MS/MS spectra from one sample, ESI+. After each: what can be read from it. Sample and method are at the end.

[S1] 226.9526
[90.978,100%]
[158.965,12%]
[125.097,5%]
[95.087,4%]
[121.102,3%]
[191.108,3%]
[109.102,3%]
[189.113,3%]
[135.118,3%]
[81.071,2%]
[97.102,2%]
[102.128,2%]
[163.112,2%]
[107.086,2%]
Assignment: Likely salt cluster ion: C3HO4F3Na3+. RT 16.3 min. CE 25.

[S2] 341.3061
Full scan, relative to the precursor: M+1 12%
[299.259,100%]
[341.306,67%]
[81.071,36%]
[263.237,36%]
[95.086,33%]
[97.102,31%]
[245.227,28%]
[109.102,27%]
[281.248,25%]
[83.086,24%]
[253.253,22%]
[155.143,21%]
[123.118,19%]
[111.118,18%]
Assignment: Neutral losses: C3H6 to 299.259. Low-mass fragments fit 123.118 C9H15+, 111.118 C8H15+, 109.102 C8H13+, 97.102 C7H13+, 95.086 C7H11+, 83.086 C6H11+, 81.071 C6H9+. No confident formula. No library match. RT 16.5 min. CE 25.

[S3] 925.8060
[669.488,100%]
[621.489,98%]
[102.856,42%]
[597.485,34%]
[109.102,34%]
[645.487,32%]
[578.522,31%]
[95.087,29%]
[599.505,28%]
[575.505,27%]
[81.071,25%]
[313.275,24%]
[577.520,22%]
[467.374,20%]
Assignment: Best ion formula, uncertain: C59H106NO6+. The selected precursor is its M+1 isotope peak. The spectrum may be mixed. RT 16.3 min. CE 25.

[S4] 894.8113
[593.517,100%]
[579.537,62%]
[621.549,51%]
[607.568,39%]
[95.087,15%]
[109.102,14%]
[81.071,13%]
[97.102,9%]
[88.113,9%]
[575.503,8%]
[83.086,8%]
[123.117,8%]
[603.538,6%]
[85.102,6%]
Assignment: Best ion formula, uncertain: C55H108NO7+. The spectrum may be mixed. RT 16.5 min. CE 25.
Annotated peaks: 621.549: C39H73O5+; 593.517: C37H69O5+; 123.117: C9H15+; 109.102: C8H13+; 97.102: C7H13+; 95.087: C7H11+; 85.102: C6H13+; 83.086: C6H11+; 81.071: C6H9+

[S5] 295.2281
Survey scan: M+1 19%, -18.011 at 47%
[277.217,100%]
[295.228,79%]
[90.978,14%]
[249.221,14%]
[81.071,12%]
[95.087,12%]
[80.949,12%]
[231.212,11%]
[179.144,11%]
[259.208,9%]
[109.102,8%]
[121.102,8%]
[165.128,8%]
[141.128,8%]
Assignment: The ion is C18H31O3+. RT 16.2 min. CE 25.

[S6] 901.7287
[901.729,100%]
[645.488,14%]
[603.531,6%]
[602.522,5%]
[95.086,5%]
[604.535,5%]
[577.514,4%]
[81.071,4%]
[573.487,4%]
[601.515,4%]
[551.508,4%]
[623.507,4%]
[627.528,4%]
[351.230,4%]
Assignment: Best ion formula, uncertain: C57H98NaO6+. This scan alone may not settle the call. The spectrum may be mixed. RT 16.6 min. CE 25.

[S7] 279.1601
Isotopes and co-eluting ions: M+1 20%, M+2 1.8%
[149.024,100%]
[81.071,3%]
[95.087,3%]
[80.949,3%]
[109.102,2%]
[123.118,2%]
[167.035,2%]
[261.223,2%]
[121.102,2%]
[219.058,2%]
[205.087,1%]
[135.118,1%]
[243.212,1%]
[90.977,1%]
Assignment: C16H23O4+; most likely C16H22O4 as [M+H]+. No structure assigned. Likely class: Benzene and substituted derivatives. RT 16.4 min. CE 25.
Possible structures for C16H22O4 [M+H]+ (probability): Dibutyl phthalate, CCCCOC(=O)c1ccccc1C(=O)OCCCC (0.30); Diisobutyl phthalate, CC(C)COC(=O)c1ccccc1C(=O)OCC(C)C (0.07); MEHP, CCCCC(CC)COC(=O)c1ccccc1C(=O)O (0.05); none of these (0.58)
Annotated peaks: 149.024: C8H5O3+

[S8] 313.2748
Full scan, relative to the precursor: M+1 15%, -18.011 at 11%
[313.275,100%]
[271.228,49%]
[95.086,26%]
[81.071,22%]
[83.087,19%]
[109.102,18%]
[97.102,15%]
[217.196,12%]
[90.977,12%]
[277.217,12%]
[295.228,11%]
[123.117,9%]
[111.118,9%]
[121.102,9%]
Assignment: The ion is C19H37O3+. RT 16.2 min. CE 25.
Annotated peaks: 313.275: C19H37O3+ precursor; 217.196: C16H25+ (loss of C3H12O3); 123.117: C9H15+; 121.102: C9H13+; 111.118: C8H15+; 109.102: C8H13+; 97.102: C7H13+; 95.086: C7H11+; 83.087: C6H11+; 81.071: C6H9+

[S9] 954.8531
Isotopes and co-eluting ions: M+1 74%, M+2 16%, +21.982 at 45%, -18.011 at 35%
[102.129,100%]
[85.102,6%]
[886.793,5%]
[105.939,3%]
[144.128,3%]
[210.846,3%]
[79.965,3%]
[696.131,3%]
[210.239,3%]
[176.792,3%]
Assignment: Best ion formula, uncertain: C61H112NO6+. RT 16.3 min. CE 25.
Annotated peaks: 886.793: C56H104NO6+ (loss of C5H8); 85.102: C6H13+

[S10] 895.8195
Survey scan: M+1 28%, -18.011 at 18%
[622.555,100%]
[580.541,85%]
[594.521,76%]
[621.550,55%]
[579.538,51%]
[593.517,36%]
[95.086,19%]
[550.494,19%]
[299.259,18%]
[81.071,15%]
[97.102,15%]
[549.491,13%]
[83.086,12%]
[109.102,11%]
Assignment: The ion is C55H108NO7+. The selected precursor is its M+1 isotope peak. RT 16.2 min. CE 25.

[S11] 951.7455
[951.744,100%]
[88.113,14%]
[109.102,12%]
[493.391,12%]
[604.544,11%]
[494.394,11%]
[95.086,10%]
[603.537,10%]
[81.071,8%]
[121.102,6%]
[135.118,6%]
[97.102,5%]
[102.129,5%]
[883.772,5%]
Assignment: Best ion formula, uncertain: C61H100NaO6+. Likely class: Glycerolipids. This scan alone may not settle the call. The spectrum may be mixed. RT 16.3 min. CE 25.
Annotated peaks: 951.744: C61H100NaO6+ precursor; 603.537: C37H72NaO4+; 493.391: C28H54NaO5+; 135.118: C10H15+; 121.102: C9H13+; 109.102: C8H13+; 97.102: C7H13+; 95.086: C7H11+; 81.071: C6H9+

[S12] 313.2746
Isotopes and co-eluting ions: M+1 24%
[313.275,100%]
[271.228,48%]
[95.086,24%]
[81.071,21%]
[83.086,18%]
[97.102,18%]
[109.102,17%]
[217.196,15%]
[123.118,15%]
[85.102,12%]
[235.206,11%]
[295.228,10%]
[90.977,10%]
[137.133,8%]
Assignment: The ion is C19H37O3+. May be an in-source fragment. RT 16.5 min. CE 25.
Annotated peaks: 313.275: C19H37O3+ precursor; 137.133: C10H17+; 123.118: C9H15+; 109.102: C8H13+; 97.102: C7H13+; 95.086: C7H11+; 85.102: C6H13+; 83.086: C6H11+; 81.071: C6H9+

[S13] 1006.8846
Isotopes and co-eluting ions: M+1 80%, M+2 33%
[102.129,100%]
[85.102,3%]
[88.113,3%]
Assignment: Best ion formula, uncertain: C65H116NO6+. RT 16.4 min. CE 25.

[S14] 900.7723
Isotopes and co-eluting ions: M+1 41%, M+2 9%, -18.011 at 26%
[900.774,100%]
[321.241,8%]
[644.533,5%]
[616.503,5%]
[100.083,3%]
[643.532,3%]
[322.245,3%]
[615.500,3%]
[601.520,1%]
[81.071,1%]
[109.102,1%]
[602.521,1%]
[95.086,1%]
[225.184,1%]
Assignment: Low-mass fragments fit 109.102 C8H13+, 95.086 C7H11+, 81.071 C6H9+. No confident formula. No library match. RT 16.3 min. CE 25.

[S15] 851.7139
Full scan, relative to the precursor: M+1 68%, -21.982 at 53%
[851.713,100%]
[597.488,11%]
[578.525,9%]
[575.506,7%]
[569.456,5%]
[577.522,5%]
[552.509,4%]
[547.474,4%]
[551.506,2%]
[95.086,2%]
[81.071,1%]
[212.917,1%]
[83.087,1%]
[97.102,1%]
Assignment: Best ion formula, uncertain: C53H96NaO6+. RT 16.4 min. CE 25.
Annotated peaks: 851.713: C53H96NaO6+ precursor; 597.488: C37H66NaO4+; 551.506: C33H68NaO4+; 547.474: C33H64NaO4+; 97.102: C7H13+; 95.086: C7H11+; 83.087: C6H11+; 81.071: C6H9+

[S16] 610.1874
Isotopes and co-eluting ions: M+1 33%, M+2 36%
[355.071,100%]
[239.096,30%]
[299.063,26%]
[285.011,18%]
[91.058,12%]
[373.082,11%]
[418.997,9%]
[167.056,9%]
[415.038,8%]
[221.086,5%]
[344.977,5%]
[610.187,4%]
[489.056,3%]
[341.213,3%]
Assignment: Likely siloxane background ion. RT 16.5 min. CE 25.

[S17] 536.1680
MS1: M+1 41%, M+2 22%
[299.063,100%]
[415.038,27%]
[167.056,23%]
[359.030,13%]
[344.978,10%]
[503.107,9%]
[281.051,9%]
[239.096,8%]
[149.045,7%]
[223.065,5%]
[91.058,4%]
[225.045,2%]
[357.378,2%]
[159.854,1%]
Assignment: Likely siloxane background ion. RT 16.2 min. CE 25.

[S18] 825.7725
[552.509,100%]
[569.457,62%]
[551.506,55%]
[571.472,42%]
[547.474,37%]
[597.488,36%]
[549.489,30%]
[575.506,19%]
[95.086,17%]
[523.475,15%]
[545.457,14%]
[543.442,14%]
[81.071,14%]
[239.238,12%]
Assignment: Low-mass fragments fit 95.086 C7H11+, 81.071 C6H9+. No confident formula. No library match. The spectrum may be mixed. RT 16.4 min. CE 25.

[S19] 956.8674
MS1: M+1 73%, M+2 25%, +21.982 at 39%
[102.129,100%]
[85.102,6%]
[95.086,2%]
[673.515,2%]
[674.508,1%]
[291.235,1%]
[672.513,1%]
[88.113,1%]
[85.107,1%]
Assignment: Best ion formula, uncertain: C61H114NO6+. RT 16.6 min. CE 25.
Annotated peaks: 85.102: C6H13+

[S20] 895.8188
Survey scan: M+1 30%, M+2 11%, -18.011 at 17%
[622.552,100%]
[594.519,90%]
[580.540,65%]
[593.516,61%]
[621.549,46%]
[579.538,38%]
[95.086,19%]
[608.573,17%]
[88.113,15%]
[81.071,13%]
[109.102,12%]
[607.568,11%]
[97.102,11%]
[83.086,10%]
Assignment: The ion is C55H108NO7+. The selected precursor is its M+1 isotope peak. RT 16.4 min. CE 25.

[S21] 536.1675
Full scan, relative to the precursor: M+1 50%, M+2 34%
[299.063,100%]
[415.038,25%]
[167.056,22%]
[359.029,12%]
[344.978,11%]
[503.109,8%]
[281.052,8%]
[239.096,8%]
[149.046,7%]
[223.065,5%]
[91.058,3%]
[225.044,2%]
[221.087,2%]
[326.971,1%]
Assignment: Likely siloxane background ion. RT 16.5 min. CE 25.

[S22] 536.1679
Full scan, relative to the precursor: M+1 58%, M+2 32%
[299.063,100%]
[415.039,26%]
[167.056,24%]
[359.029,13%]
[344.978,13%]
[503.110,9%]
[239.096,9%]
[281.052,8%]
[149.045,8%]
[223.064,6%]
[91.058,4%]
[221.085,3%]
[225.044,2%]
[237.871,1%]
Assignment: Likely siloxane background ion. RT 16.3 min. CE 25.

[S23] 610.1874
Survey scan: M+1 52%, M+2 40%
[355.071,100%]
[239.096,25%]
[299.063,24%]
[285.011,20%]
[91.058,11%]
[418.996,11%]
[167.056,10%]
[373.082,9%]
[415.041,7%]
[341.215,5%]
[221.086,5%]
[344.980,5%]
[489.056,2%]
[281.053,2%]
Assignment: Likely siloxane background ion. RT 16.3 min. CE 25.

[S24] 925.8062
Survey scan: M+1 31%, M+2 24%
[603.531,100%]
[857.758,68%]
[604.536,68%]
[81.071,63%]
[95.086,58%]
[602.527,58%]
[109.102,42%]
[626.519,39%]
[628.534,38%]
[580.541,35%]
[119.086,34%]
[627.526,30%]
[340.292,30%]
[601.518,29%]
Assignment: The ion is C59H106NO6+. Likely class: Glycerolipids. The selected precursor is its M+1 isotope peak. RT 16.4 min. CE 25.

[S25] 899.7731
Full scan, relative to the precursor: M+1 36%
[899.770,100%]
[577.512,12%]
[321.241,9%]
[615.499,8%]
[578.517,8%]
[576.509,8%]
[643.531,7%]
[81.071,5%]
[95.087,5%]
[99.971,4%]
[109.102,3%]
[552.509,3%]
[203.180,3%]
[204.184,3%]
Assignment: Low-mass fragments fit 109.102 C8H13+, 95.087 C7H11+, 81.071 C6H9+. No confident formula. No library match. RT 16.4 min. CE 25.

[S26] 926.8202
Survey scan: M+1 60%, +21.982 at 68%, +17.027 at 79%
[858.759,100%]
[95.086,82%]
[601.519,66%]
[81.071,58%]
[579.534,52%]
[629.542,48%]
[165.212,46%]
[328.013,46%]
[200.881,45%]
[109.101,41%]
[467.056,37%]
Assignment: The ion is C59H108NO6+. RT 16.5 min. CE 25.

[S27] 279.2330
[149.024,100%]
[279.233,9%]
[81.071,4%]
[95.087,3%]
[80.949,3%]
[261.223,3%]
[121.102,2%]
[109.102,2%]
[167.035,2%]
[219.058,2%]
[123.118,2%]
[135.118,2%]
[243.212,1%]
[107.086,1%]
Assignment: The ion is C18H31O2+. This scan alone may not settle the call. Much of the strong signal is not assigned to this ion. The spectrum may be mixed. RT 16.2 min. CE 25.

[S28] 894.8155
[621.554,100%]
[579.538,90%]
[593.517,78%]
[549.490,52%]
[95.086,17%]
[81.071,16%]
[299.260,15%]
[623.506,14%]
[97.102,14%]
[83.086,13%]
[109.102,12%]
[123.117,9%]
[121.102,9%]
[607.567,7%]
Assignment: The ion is C55H108NO7+. The spectrum may be mixed. RT 16.2 min. CE 25.
Annotated peaks: 593.517: C37H69O5+; 579.538: C37H71O4+; 299.260: C18H35O3+; 123.117: C9H15+; 121.102: C9H13+; 109.102: C8H13+; 97.102: C7H13+; 95.086: C7H11+; 83.086: C6H11+; 81.071: C6H9+

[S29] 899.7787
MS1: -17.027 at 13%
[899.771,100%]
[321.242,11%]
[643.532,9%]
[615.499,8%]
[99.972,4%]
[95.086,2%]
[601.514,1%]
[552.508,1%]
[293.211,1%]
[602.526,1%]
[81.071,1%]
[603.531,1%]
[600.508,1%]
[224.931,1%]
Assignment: Low-mass fragments fit 95.086 C7H11+, 81.071 C6H9+. No confident formula. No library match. RT 16.3 min. CE 25.

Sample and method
Source: Mus musculus
MS platform: Thermo Q Exactive Plus Orbitrap
Genotype: LBP overexpression knock-in (LBP KI/KI)
Method: positive mode, reversed phase C18
Treatment: normal diet
Material: liver
Time: 16 weeks
Sample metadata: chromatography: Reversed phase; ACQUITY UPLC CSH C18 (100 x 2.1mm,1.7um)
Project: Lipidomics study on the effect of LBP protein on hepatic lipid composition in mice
